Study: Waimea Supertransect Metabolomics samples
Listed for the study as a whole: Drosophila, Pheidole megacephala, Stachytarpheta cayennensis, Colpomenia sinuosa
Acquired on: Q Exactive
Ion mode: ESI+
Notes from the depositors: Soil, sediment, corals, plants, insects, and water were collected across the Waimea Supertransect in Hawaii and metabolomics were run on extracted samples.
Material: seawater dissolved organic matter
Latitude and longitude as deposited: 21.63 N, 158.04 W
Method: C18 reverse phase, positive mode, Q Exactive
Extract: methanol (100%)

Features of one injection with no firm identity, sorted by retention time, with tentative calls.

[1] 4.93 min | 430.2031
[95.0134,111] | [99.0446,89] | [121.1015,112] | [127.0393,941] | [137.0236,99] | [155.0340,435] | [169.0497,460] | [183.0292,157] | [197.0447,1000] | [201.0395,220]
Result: Small ions: 121.1015 C9H13+, 95.0134 C5H3O2+. No formula scored well. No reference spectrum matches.

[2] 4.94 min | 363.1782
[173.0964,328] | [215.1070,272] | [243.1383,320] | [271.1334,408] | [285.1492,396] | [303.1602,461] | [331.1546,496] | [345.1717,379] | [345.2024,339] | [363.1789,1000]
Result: C20H27O6+; most likely C20H26O6 as [M+H]+. No structure assigned.
Assigned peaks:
- 173.0964: C12H13O+
- 215.1070: C14H15O2+
- 243.1383: C16H19O2+
- 271.1334: C17H19O3+
- 285.1492: C18H21O3+
- 303.1602: C18H23O4+
- 331.1546: C19H23O5+
- 345.1717: C20H25O5+
- 363.1789: precursor

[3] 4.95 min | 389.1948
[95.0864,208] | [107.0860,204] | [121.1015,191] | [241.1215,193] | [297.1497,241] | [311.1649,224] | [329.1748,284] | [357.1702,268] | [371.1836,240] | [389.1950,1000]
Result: Likely Quassin, COC1=CC(C)C2CC3OC(=O)CC4C(C)=C(OC)C(=O)C(C2(C)C1=O)C34C (C22H28O6, [M+H]+). A better scan would help confirm this.
Chance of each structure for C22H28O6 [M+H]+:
- Quassin, COC1=CC(C)C2CC3OC(=O)CC4C(C)=C(OC)C(=O)C(C2(C)C1=O)C34C 0.72
- COC1=CC(C)C2CC3OC(=O)C=C4C(C)C5OCOC5C(C43C)C2(C)C1=O 0.09
- other 0.19
Assigned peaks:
- 95.0864: C7H11+
- 107.0860: C8H11+
- 121.1015: C9H13+
- 297.1497: C19H21O3+
- 311.1649: C20H23O3+
- 329.1748: C20H25O4+
- 357.1702: C21H25O5+
- 389.1950: precursor

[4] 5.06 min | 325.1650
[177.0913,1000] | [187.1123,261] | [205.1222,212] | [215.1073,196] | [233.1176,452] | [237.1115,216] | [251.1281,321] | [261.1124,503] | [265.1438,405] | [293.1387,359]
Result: Likely calcium adduct ion: CaC14H30O4Na+.

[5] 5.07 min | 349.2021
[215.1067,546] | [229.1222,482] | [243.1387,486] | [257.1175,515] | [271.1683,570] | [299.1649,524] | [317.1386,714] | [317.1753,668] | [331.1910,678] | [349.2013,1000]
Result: C20H29O5+; most likely C20H28O5 as [M+H]+. No structure assigned.
Assigned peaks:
- 215.1067: C14H15O2+
- 229.1222: C15H17O2+
- 243.1387: C16H19O2+
- 299.1649: C19H23O3+
- 317.1753: C19H25O4+
- 331.1910: C20H27O4+
- 349.2013: precursor

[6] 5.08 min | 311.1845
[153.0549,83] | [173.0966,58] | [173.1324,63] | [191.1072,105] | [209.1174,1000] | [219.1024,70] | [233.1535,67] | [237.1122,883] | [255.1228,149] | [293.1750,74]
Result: C17H27O5+; most likely C17H26O5 as [M+H]+. No structure assigned.
Assigned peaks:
- 153.0549: C8H9O3+
- 173.1324: C13H17+
- 191.1072: C12H15O2+
- 209.1174: C12H17O3+
- 233.1535: C15H21O2+
- 237.1122: C13H17O4+
- 255.1228: C13H19O5+
- 293.1750: C17H25O4+

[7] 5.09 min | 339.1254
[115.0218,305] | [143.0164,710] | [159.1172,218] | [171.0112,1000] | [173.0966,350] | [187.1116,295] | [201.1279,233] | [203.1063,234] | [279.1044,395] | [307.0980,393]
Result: Tentative composition C20H19O5+. A better scan would help confirm this.
Chance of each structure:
- Methyl tanshinonate, COC(=O)C1(C)CCCc2c1ccc1c2C(=O)C(=O)c2c(C)coc2-1 as [M+H]+ 0.12
- COC(=O)c1cc(C)c2c3c1C(=O)CC14C(=O)OC(CC1C)C(C2)C34O as [M+H-H2O]+ 0.05
- other 0.83
Assigned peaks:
- 159.1172: C12H15+
- 173.0966: C12H13O+
- 187.1116: C13H15O+
- 203.1063: C13H15O2+
- 279.1044: C18H15O3+
- 307.0980: C19H15O4+

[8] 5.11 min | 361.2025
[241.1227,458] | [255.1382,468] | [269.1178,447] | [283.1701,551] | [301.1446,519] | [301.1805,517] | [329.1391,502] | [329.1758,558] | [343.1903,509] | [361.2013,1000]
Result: C21H29O5+; most likely C21H28O5 as [M+H]+. No structure assigned.
Chance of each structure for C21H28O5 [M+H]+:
- sarcrassin E, COC(=O)C1=CC=C(C(C)C)CCC2=CCCC(C)(OC2=O)C(=O)CC1 0.20
- other 0.80
Assigned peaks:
- 241.1227: C16H17O2+
- 255.1382: C17H19O2+
- 283.1701: C19H23O2+
- 301.1446: C18H21O4+
- 301.1805: C19H25O3+
- 329.1758: C20H25O4+
- 343.1903: C21H27O4+
- 361.2013: precursor

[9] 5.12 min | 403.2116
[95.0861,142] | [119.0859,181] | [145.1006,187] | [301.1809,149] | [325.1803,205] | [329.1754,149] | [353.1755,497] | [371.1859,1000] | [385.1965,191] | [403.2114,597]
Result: The ion is C23H31O6+. A better scan would help confirm this.
Assigned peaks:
- 95.0861: C7H11+
- 119.0859: C9H11+
- 301.1809: C19H25O3+
- 325.1803: C21H25O3+
- 329.1754: C20H25O4+
- 353.1755: C22H25O4+
- 371.1859: C22H27O5+
- 403.2114: precursor

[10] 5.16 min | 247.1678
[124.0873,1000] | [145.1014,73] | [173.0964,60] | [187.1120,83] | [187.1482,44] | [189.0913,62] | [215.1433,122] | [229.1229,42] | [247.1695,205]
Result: The ion is C16H23O2+.

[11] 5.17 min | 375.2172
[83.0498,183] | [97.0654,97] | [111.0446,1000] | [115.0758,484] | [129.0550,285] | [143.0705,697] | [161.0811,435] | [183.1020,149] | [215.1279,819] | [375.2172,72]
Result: Tentative composition C22H31O5+. A better scan would help confirm this.
Assigned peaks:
- 83.0498: C5H7O+
- 97.0654: C6H9O+
- 111.0446: C6H7O2+
- 115.0758: C6H11O2+
- 129.0550: C6H9O3+
- 143.0705: C7H11O3+
- 161.0811: C7H13O4+
- 183.1020: C10H15O3+
- 215.1279: C11H19O4+
- 375.2172: precursor

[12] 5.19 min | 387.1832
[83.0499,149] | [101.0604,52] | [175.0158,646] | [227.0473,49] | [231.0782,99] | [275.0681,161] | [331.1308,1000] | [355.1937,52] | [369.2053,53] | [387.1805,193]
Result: Small ions: 101.0604 C5H9O2+, 83.0499 C5H7O+. No formula scored well. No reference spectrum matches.

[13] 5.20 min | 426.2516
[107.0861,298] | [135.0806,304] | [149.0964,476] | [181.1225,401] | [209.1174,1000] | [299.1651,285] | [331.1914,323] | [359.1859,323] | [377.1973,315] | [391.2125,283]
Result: Tentative composition C22H36NO7+. A better scan would help confirm this.
Assigned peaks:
- 107.0861: C8H11+
- 135.0806: C9H11O+
- 149.0964: C10H13O+
- 181.1225: C11H17O2+
- 209.1174: C12H17O3+
- 299.1651: C19H23O3+
- 331.1914: C20H27O4+
- 359.1859: C21H27O5+
- 377.1973: C21H29O6+
- 391.2125: C22H31O6+

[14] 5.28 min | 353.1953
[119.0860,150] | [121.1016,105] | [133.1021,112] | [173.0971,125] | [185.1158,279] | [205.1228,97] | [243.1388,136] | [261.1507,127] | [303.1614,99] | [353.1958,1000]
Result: C19H29O6+; most likely C19H28O6 as [M+H]+. No structure assigned.
Assigned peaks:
- 119.0860: C9H11+
- 121.1016: C9H13+
- 133.1021: C10H13+
- 173.0971: C12H13O+
- 205.1228: C13H17O2+
- 243.1388: C16H19O2+
- 261.1507: C16H21O3+
- 303.1614: C18H23O4+
- 353.1958: precursor

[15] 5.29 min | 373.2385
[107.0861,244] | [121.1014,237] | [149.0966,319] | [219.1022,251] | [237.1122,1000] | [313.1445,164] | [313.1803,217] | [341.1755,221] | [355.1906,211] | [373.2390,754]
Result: Tentative composition C23H33O4+.
Assigned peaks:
- 107.0861: C8H11+
- 121.1014: C9H13+
- 149.0966: C10H13O+
- 219.1022: C13H15O3+
- 237.1122: C13H17O4+
- 313.1803: C20H25O3+
- 373.2390: precursor

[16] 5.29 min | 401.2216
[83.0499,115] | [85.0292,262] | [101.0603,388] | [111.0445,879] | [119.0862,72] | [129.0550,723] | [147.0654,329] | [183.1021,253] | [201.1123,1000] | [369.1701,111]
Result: Possibly a dimer of the ion at 201.1123. Small ions: 119.0862 C9H11+, 85.0292 C4H5O2+, 83.0499 C5H7O+. No formula scored well. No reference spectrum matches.

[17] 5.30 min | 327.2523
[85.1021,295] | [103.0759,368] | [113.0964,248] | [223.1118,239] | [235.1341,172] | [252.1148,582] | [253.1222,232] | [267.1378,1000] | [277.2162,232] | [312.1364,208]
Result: C19H35O4+; most likely C19H34O4 as [M+H]+. No structure assigned.

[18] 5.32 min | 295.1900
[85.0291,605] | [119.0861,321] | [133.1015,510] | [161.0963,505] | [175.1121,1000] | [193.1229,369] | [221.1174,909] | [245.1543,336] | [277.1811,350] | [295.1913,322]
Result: Tentative composition C17H27O4+. A better scan would help confirm this.
Assigned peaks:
- 85.0291: C4H5O2+
- 119.0861: C9H11+
- 133.1015: C10H13+
- 161.0963: C11H13O+
- 175.1121: C12H15O+
- 193.1229: C12H17O2+
- 221.1174: C13H17O3+
- 245.1543: C16H21O2+
- 277.1811: C17H25O3+
- 295.1913: precursor

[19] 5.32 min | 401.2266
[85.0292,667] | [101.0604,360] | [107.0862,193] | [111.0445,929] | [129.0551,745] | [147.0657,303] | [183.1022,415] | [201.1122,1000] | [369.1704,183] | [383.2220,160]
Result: Small ions: 107.0862 C8H11+, 101.0604 C5H9O2+, 85.0292 C4H5O2+. No formula scored well. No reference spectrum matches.

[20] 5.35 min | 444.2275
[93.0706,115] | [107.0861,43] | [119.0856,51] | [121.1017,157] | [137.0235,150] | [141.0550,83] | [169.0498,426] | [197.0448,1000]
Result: Small ions: 121.1017 C9H13+, 119.0856 C9H11+, 93.0706 C7H9+. No formula scored well. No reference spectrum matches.

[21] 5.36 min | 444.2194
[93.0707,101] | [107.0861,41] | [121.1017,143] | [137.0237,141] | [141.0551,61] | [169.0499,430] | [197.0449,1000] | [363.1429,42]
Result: Small ions: 121.1017 C9H13+, 93.0707 C7H9+. No formula scored well. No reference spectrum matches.

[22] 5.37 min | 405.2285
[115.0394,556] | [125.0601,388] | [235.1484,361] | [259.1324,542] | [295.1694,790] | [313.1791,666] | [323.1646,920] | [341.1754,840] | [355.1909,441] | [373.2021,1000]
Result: Tentative composition C23H33O6+. This ion alone may not settle the call.
Assigned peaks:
- 115.0394: C5H7O3+
- 125.0601: C7H9O2+
- 259.1324: C16H19O3+
- 295.1694: C20H23O2+
- 313.1791: C20H25O3+
- 323.1646: C21H23O3+
- 341.1754: C21H25O4+
- 355.1909: C22H27O4+
- 373.2021: C22H29O5+

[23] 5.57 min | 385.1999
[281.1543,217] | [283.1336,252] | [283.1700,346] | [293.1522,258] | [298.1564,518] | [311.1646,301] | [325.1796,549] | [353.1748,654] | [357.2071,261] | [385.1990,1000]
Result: Neutral losses: CO to 357.2071, CH4O to 353.1748, C2H4O2 to 325.1796. Formula candidates: C23H29O5+, score 0.36. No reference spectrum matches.

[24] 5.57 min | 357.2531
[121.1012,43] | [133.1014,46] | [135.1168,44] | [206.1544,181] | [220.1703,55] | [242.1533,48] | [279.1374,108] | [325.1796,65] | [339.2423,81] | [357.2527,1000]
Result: Neutral losses: H2O to 339.2423. Small ions: 135.1168 C10H15+, 133.1014 C10H13+, 121.1012 C9H13+. No formula scored well. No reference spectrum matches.

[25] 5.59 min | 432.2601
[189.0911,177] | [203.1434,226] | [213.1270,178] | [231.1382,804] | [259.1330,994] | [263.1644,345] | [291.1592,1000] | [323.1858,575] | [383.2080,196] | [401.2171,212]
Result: C21H38NO8+; most likely C21H34O8 as [M+NH4]+. No structure assigned. A better scan would help confirm this.
Assigned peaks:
- 189.0911: C12H13O2+
- 203.1434: C14H19O+
- 213.1270: C15H17O+
- 231.1382: C15H19O2+
- 323.1858: C18H27O5+
- 383.2080: C20H31O7+
- 401.2171: C20H33O8+

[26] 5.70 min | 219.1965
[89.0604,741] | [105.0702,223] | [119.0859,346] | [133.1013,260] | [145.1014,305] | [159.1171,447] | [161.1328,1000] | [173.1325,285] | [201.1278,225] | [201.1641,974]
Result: C12H27O3+; most likely C12H26O3 as [M+H]+. No structure assigned. Some main peaks are unassigned, so the spectrum may be mixed.

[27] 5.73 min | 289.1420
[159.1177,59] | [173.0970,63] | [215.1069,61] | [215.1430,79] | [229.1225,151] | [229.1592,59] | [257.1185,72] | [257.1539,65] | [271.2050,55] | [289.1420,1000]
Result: Tentative composition C15H22NaO4+. A better scan would help confirm this.
Assigned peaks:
- 159.1177: C12H15+
- 173.0970: C12H13O+
- 215.1069: C14H15O2+
- 215.1430: C15H19O+
- 229.1225: C15H17O2+
- 289.1420: precursor

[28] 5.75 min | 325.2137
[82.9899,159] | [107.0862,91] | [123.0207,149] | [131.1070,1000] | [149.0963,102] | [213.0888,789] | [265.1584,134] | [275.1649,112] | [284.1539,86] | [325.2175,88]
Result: Tentative composition C22H29O2+.
Assigned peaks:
- 107.0862: C8H11+
- 131.1070: C7H15O2+
- 149.0963: C10H13O+
- 265.1584: C19H21O+
- 325.2175: precursor

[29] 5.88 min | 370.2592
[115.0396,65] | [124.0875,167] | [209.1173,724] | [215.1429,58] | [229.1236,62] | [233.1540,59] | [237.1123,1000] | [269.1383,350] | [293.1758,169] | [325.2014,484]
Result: Tentative composition C20H36NO5+.
Assigned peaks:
- 115.0396: C5H7O3+
- 209.1173: C12H17O3+
- 269.1383: C14H21O5+
- 293.1758: C17H25O4+
- 325.2014: C18H29O5+

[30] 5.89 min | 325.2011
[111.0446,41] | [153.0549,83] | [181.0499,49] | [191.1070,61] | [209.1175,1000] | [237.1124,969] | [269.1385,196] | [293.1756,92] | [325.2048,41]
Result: C18H29O5+; most likely C18H28O5 as [M+H]+. No structure assigned.
Assigned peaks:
- 111.0446: C6H7O2+
- 153.0549: C8H9O3+
- 181.0499: C9H9O4+
- 191.1070: C12H15O2+
- 209.1175: C12H17O3+
- 237.1124: C13H17O4+
- 269.1385: C14H21O5+
- 293.1756: C17H25O4+
- 325.2048: precursor
